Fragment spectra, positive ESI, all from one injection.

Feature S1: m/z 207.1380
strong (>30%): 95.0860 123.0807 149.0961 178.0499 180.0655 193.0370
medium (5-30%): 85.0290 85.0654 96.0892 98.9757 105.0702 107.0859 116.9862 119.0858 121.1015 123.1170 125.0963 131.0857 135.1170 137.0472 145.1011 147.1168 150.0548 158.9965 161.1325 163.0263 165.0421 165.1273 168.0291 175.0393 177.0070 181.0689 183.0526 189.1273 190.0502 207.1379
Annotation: Mass differences fit H2O to 189.1273, CH2O2 to 161.1325, C2H4O2 to 147.1168. C13H19O2+; most likely C13H18O2 as [M+H]+. No structure assigned. Much of the strong signal is not assigned to this ion. tR 1.8 min.

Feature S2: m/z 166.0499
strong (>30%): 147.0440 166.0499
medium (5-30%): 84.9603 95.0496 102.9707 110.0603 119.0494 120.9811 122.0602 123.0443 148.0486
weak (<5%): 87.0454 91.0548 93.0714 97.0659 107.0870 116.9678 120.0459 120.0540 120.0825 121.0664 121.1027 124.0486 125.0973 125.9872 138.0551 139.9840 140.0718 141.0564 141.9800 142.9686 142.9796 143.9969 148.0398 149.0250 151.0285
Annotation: Mass differences fit CO to 138.0551, HNCO to 123.0443, CO2 to 122.0602. Fragment formulas: 123.0443 C7H7O2+, 95.0496 C6H7O+. Ion formula C8H8NO3+; adduct and structure open. Possibly formed in the source. tR 1.8 min.

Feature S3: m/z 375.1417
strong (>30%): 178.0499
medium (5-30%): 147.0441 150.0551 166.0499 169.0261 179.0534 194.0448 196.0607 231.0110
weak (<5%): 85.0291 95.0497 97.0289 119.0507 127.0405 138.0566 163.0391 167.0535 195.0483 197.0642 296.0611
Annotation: Fragments: 196.0607 C9H10NO4+, 194.0448 C9H8NO4+, 178.0499 C9H8NO3+, 150.0551 C8H8NO2+. [M+NH4]+ of C15H19NO9; probably HMBOA + O-Hex, COc1ccc2c(c1)OC(OC1OC(CO)C(O)C(O)C1O)C(=O)N2 or a near isomer. Estimated probability 0.71. tR 1.8 min.
Possible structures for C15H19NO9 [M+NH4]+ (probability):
  HMBOA + O-Hex, COc1ccc2c(c1)OC(OC1OC(CO)C(O)C(O)C1O)C(=O)N2: 0.71
  CON1C(=O)C(OC2OC(CO)C(O)C(O)C2O)Oc2ccccc21: 0.05
  COc1ccc2c(c1)OC(C1OC(CO)C(O)C(O)C1O)C(=O)N2O: 0.04
  none of these: 0.20

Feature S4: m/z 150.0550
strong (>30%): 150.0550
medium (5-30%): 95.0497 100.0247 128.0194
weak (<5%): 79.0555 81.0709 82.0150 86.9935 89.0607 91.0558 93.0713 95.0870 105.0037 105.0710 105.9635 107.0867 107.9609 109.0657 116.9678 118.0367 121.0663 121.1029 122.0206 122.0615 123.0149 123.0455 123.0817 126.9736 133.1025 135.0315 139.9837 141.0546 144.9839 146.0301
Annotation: Mass differences fit HCN to 123.0455, CO to 122.0615. Ion formula C8H8NO2+; adduct and structure open. Possibly formed in the source. tR 1.8 min.

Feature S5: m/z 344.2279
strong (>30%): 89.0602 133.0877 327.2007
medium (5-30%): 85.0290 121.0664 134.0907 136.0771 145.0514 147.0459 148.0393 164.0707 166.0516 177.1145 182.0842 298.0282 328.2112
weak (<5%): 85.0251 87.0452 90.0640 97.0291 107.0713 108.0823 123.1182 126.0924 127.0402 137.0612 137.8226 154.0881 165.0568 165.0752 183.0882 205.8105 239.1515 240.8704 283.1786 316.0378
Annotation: Tentative composition C14H34NO8+. Another ion of the same compound would help confirm this. Estimated probability 0.87. tR 1.8 min.

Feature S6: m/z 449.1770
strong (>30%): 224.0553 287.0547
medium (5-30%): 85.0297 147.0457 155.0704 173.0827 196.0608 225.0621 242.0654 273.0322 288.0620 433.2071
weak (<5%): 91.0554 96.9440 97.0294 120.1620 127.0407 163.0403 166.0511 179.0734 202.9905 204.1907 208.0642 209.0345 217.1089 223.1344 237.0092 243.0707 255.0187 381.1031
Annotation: C18H29N2O11+; most likely C18H25NO11 as [M+NH4]+. No structure assigned. This scan alone may not settle the call. Estimated probability 0.76. tR 1.8 min.

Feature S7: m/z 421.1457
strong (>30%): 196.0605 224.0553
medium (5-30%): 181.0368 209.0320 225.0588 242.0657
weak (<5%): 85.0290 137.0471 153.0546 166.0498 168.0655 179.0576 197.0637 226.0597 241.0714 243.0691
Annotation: Fragments: 224.0553 C10H10NO5+, 196.0605 C9H10NO4+. [M+NH4]+ of C16H21NO11; probably COc1ccc2c(c1OC)OC(OC1OC(CO)C(O)C(O)C1O)C(=O)N2O or a near isomer. Class: Organooxygen compounds. Estimated probability 0.72. tR 1.8 min.
Possible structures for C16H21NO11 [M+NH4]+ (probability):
  COc1ccc2c(c1OC)OC(OC1OC(CO)C(O)C(O)C1O)C(=O)N2O: 0.72
  none of these: 0.28

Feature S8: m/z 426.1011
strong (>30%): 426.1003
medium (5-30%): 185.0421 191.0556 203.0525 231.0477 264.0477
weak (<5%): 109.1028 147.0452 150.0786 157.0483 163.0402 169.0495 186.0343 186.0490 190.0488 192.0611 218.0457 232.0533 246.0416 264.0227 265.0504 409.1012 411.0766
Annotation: Mass differences fit C6H10O5 to 264.0477. Fragment formulas: 264.0477 C10H11NNaO6+, 231.0477 C7H12NaO7+, 203.0525 C6H12NaO6+, 185.0421 C6H10NaO5+. C16H21NNaO11+; most likely C16H21NO11 as [M+Na]+. No structure assigned. Estimated probability 0.80. tR 1.8 min.

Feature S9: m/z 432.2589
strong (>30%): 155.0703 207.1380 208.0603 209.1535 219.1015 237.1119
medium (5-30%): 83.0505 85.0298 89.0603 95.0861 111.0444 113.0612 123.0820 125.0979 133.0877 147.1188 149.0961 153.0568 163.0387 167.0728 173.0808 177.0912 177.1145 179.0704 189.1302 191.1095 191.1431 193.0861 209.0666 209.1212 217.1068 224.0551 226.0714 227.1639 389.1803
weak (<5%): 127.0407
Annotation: Peaks explained: 237.1119 C13H17O4+, 208.0603 C10H10NO4+, 155.0703 C8H11O3+. Tentative composition C21H38NO8+. Estimated probability 0.81. tR 1.8 min.

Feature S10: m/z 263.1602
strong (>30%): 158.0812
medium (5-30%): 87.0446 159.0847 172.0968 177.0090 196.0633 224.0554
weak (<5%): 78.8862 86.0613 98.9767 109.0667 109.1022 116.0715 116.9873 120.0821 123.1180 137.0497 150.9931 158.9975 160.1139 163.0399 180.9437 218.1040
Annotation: Mass differences fit C3H9NO2 to 172.0968. Small ions: 87.0446 C4H7O2+. Formula candidates: C11H23N2O5+ 0.45. tR 1.8 min.

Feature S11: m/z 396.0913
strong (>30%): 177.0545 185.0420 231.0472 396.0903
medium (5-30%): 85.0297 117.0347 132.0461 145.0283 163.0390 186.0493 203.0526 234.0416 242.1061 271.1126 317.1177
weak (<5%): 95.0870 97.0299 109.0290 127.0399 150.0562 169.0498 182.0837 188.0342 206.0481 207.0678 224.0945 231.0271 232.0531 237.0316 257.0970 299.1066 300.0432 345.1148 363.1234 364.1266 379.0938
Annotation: [M+Na]+ of C15H19NO10; a weak lead is DIMBOA + O-Hex, COc1ccc2c(c1)OC(OC1OC(CO)C(O)C(O)C1O)C(=O)N2O or something close to it. This scan alone may not settle the call. Estimated probability 0.66. tR 1.9 min.
Possible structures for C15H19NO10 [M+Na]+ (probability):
  DIMBOA + O-Hex, COc1ccc2c(c1)OC(OC1OC(CO)C(O)C(O)C1O)C(=O)N2O: 0.66
  none of these: 0.34

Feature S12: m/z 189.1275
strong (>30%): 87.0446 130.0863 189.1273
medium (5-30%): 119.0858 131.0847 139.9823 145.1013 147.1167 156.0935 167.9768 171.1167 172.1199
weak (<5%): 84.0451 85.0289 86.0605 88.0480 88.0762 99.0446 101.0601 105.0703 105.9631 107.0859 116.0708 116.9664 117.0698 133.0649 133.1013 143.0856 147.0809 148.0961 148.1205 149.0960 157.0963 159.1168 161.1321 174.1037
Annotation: Mass differences fit H2O to 171.1167, C2H2O to 147.1167. Ion formula C13H17O+; adduct and structure open. This scan alone may not settle the call. Much of the strong signal is not assigned to this ion. tR 1.9 min.

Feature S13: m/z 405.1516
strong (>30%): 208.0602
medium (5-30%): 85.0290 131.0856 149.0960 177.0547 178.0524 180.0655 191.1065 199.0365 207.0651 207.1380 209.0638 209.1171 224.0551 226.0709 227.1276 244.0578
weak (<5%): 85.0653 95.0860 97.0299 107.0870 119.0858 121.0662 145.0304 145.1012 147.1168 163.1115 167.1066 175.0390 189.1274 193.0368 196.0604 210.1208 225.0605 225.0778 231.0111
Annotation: Tentative composition C16H25N2O10+. Estimated probability 0.57. tR 1.9 min.
Possible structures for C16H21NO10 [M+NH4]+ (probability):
  COc1ccc2c(c1OC)OC(OC1OC(CO)C(O)C(O)C1O)C(=O)N2: 0.38
  CON1C(=O)C(OC2OC(CO)C(O)C(O)C2O)Oc2cc(CO)ccc21: 0.05
  none of these: 0.57

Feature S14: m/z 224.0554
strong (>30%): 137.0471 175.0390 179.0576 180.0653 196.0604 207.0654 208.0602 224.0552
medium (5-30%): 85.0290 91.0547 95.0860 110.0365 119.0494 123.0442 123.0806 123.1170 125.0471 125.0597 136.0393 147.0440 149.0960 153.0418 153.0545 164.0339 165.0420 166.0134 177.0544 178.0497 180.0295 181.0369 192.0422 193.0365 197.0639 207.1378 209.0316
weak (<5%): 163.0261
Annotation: Mass differences fit CO to 196.0604, CO2 to 180.0653, CH2O2 to 178.0497, C2H4O2 to 164.0339. Ion formula C10H10NO5+; adduct and structure open. This scan alone may not settle the call. Estimated probability 0.96. tR 1.9 min.

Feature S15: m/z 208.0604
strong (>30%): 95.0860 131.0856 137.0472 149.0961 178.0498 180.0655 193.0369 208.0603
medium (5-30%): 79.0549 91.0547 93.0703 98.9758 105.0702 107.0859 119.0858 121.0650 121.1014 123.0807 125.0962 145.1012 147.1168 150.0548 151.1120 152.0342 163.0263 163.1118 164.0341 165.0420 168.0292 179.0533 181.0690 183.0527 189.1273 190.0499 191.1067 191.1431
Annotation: Mass differences fit CO to 180.0655, CH2O to 178.0498. Assigned ions: 180.0655 C9H10NO3+, 178.0498 C9H8NO3+. C10H10NO4+; most likely C10H9NO4 as [M+H]+. No structure assigned. Estimated probability 0.75. tR 1.9 min.

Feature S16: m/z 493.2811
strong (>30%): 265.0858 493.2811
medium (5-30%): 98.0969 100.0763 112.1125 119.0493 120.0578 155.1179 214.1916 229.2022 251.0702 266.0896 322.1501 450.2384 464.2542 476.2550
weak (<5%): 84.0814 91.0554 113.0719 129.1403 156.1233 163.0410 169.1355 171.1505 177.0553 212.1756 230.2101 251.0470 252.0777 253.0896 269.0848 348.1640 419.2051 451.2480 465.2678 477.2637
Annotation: Mass differences fit NH3 to 476.2550. Main product ions: 265.0858 C17H13O3+, 251.0702 C16H11O3+, 155.1179 C8H15N2O+, 98.0969 C6H12N+. [M+H]+ of C28H36N4O4; a weak lead is O=C1C2c3cc(ccc3OC2c2ccc(O)cc2)C2CC(O)=NCCCN1CCCCNCCCN2 or something close to it. Estimated probability 0.52. tR 1.9 min.
Possible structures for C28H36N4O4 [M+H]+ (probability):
  O=C1C2c3cc(ccc3OC2c2ccc(O)cc2)C2CC(O)=NCCCN1CCCCNCCCN2: 0.35
  O=C1CC2NCCCNCCCCN(CCCN1)C(=O)C=Cc1ccc(O)c(c1)Oc1ccc2cc1: 0.12
  O=C1CC2NCCCNCCCCN(CCCN1)C(=O)C1c3c(cccc32)OC1c1ccc(O)cc1: 0.11
  O=C1CC2NCCCCNCCCN(CCCN1)C(=O)C1c3cc2ccc3OC1c1ccc(O)cc1: 0.06
  none of these: 0.36

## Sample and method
Organism or sample type: Zea mays
Instrument: Q-Exactive
Sample: health: infected; method: Q-Exactive LC-MS/MS
Data set: 3D-Maize I
MassIVE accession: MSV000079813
